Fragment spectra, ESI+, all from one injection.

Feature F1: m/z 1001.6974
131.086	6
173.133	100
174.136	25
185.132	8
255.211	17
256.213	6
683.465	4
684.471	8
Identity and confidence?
Best ion formula, uncertain: C64H93N2O7+. Another ion of the same compound would help confirm this. Retention time: 7.1 min.
Assigned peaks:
131.086 C10H11+
173.133 C13H17+
185.132 C14H17+
255.211 C19H27+
683.465 C40H63N2O7+

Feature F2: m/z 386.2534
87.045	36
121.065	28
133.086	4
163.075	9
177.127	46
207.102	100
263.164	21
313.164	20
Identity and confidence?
[M+NH4]+ of C20H32O6, probably Cc1cc(CCC(=O)OCCOCCOCCO)cc(C(C)(C)C)c1O. Class: Benzene and substituted derivatives. Retention time: 7.0 min.
Assigned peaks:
87.045 C4H7O2+
121.065 C8H9O+
133.086 C6H13O3+
163.075 C10H11O2+
177.127 C12H17O+
207.102 C12H15O3+
313.164 C16H25O6+ loss of C4H11N
Ranked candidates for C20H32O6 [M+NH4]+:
Cc1cc(CCC(=O)OCCOCCOCCO)cc(C(C)(C)C)c1O, p=80%
something else, p=20%

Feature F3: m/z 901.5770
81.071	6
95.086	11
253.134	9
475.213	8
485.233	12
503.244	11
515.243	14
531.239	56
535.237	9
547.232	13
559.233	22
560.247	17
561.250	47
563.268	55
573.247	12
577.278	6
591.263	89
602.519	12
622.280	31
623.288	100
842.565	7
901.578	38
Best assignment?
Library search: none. No confident formula. Fragments with one fitting formula: 95.086 C7H11+, 81.071 C6H9+. Retention time: 7.1 min.

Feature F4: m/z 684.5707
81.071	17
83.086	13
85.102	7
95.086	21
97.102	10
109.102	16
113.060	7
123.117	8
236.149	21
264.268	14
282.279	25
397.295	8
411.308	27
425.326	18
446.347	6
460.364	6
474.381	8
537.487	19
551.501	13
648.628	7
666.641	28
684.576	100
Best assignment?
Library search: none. No confident formula. Fragments with one fitting formula: 123.117 C9H15+, 113.060 C6H9O2+, 109.102 C8H13+, 97.102 C7H13+, 95.086 C7H11+, 85.102 C6H13+, 83.086 C6H11+, 81.071 C6H9+. Retention time: 7.1 min.

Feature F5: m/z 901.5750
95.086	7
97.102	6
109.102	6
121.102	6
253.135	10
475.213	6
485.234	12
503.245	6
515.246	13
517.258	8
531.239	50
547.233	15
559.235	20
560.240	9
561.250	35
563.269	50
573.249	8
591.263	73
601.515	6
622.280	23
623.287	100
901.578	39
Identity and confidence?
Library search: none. No confident formula. Fragments with one fitting formula: 121.102 C9H13+, 109.102 C8H13+, 97.102 C7H13+, 95.086 C7H11+. Retention time: 7.1 min.

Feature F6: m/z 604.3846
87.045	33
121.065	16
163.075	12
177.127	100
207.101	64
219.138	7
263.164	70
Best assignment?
[M+NH4]+ of C34H50O8, probably Cc1cc(CCC(=O)OCCOCCOCCOC(=O)CCc2cc(C)c(O)c(C(C)(C)C)c2)cc(C(C)(C)C)c1O. Class: Benzene and substituted derivatives. Retention time: 7.2 min.
Assigned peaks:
87.045 C4H7O2+
121.065 C8H9O+
163.075 C10H11O2+
177.127 C12H17O+
207.101 C12H15O3+
219.138 C14H19O2+
Ranked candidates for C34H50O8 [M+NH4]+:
Cc1cc(CCC(=O)OCCOCCOCCOC(=O)CCc2cc(C)c(O)c(C(C)(C)C)c2)cc(C(C)(C)C)c1O, p=85%
something else, p=15%

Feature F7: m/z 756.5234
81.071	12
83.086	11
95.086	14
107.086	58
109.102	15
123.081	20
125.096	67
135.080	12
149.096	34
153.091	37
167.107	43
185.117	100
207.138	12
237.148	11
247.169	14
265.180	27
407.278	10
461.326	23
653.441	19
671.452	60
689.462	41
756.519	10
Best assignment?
C41H74NO11+; most likely C41H70O11 as [M+NH4]+. No structure assigned. Retention time: 7.1 min.
Assigned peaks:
81.071 C6H9+
83.086 C6H11+
95.086 C7H11+
107.086 C8H11+
109.102 C8H13+
123.081 C8H11O+
125.096 C8H13O+
135.080 C9H11O+
149.096 C10H13O+
153.091 C9H13O2+
167.107 C10H15O2+
185.117 C10H17O3+
207.138 C13H19O2+
237.148 C14H21O3+
265.180 C16H25O3+
671.452 C40H63O8+ loss of CH11NO3
689.462 C40H65O9+ loss of CH9NO2
Ranked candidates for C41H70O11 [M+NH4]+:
COC1CC(CC2CCC(C)C(C(C)C(=O)O)O2)OC2(OC(C)(C3CCC(C)(C4OC(C5OC(CO)(OC)C(C)CC5C)CC4C)O3)CC2C)C1C, p=8%
COCC1(O)OC(C2CC(C)C(C3(C)CCC(C4(C)CC(C)C5(OC(CC6CCC(C)C(C(C)C(=O)O)O6)CC(OC)C5C)O4)O3)O2)C(C)CC1C, p=4%
COC(=O)C(C)C1OC(CC2CC(OC)C(C)C3(O2)OC(C)(C2CCC(C)(C4OC(C5OC(O)(CO)C(C)CC5C)CC4C)O2)CC3C)CCC1C (in silico), p=4%
COC1CC(CC(O)CCC(C)C=C(C)C(=O)O)OC2(OC(C)(C3CCC(C)(C4OC(C5OC(OC)(OC)C(C)CC5C)CC4C)O3)CC2C)C1C, p=4%
something else, p=80%

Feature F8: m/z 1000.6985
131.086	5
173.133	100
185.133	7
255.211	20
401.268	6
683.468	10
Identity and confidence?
Best ion formula, uncertain: C65H94NO7+. Retention time: 7.0 min.
Assigned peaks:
131.086 C10H11+
173.133 C13H17+
185.133 C14H17+
255.211 C19H27+
683.468 C45H63O5+
Ranked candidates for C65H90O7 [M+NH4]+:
CC(C)c1ccc2c(c1)CCC1C(C)(C(=O)OCC(CO)(COC(=O)C3(C)CCCC4(C)c5ccc(C(C)C)cc5CCC34)COC(=O)C3(C)CCCC4(C)c5ccc(C(C)C)cc5CCC34)CCCC21C, p=45%
CC(C)c1ccc2c(c1)CCC1CC(C)(C(=O)OCC(CO)(COC(=O)C3(C)CCCC4(C)c5ccc(C(C)C)cc5CCC34)COC(=O)C3(C)CCCC4(C)c5ccc(C(C)C)cc5CCC34)CCC21C, p=4%
something else, p=51%

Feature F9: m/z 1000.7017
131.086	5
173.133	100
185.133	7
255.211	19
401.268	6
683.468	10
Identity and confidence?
Best ion formula, uncertain: C65H94NO7+. Retention time: 7.0 min.
Assigned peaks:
131.086 C10H11+
173.133 C13H17+
185.133 C14H17+
255.211 C19H27+
683.468 C45H63O5+
Ranked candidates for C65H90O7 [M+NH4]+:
CC(C)c1ccc2c(c1)CCC1C(C)(C(=O)OCC(CO)(COC(=O)C3(C)CCCC4(C)c5ccc(C(C)C)cc5CCC34)COC(=O)C3(C)CCCC4(C)c5ccc(C(C)C)cc5CCC34)CCCC21C, p=45%
CC(C)c1ccc2c(c1)CCC1CC(C)(C(=O)OCC(CO)(COC(=O)C3(C)CCCC4(C)c5ccc(C(C)C)cc5CCC34)COC(=O)C3(C)CCCC4(C)c5ccc(C(C)C)cc5CCC34)CCC21C, p=4%
something else, p=51%

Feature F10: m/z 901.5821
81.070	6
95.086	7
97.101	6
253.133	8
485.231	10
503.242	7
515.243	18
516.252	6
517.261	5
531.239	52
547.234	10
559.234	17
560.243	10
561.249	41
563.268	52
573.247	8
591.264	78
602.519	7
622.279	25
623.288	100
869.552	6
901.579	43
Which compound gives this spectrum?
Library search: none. No confident formula. Fragments with one fitting formula: 97.101 C7H13+, 95.086 C7H11+, 81.070 C6H9+. Retention time: 7.1 min.

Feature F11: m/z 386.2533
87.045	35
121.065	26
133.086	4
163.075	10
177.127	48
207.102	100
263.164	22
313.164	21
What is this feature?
[M+NH4]+ of C20H32O6, probably Cc1cc(CCC(=O)OCCOCCOCCO)cc(C(C)(C)C)c1O. Class: Benzene and substituted derivatives. Retention time: 7.1 min.
Assigned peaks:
87.045 C4H7O2+
121.065 C8H9O+
133.086 C6H13O3+
163.075 C10H11O2+
177.127 C12H17O+
207.102 C12H15O3+
Ranked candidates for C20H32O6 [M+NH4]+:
Cc1cc(CCC(=O)OCCOCCOCCO)cc(C(C)(C)C)c1O, p=80%
something else, p=20%

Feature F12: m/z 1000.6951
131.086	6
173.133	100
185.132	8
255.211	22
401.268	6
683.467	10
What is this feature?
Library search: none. No confident formula. Fragments with one fitting formula: 173.133 C13H17+, 131.086 C10H11+. Retention time: 7.1 min.

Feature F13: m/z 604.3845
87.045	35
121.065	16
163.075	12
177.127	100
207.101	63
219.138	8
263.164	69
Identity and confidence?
[M+NH4]+ of C34H50O8, probably Cc1cc(CCC(=O)OCCOCCOCCOC(=O)CCc2cc(C)c(O)c(C(C)(C)C)c2)cc(C(C)(C)C)c1O. Class: Benzene and substituted derivatives. Retention time: 7.1 min.
Assigned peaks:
87.045 C4H7O2+
121.065 C8H9O+
163.075 C10H11O2+
177.127 C12H17O+
207.101 C12H15O3+
219.138 C14H19O2+
Ranked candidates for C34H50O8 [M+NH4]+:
Cc1cc(CCC(=O)OCCOCCOCCOC(=O)CCc2cc(C)c(O)c(C(C)(C)C)c2)cc(C(C)(C)C)c1O, p=85%
something else, p=15%

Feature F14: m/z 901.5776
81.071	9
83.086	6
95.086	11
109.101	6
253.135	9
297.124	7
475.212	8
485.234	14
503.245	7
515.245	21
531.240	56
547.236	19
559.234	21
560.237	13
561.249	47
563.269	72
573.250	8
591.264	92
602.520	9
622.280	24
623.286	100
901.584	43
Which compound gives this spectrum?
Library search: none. No confident formula. Fragments with one fitting formula: 109.101 C8H13+, 95.086 C7H11+, 83.086 C6H11+, 81.071 C6H9+. Retention time: 7.2 min.

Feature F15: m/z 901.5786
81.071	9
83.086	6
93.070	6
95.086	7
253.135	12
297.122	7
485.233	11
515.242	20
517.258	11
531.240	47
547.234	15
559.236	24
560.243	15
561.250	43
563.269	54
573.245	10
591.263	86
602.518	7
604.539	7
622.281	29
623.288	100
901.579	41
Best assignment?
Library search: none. No confident formula. Fragments with one fitting formula: 95.086 C7H11+, 93.070 C7H9+, 83.086 C6H11+, 81.071 C6H9+. Retention time: 7.1 min.
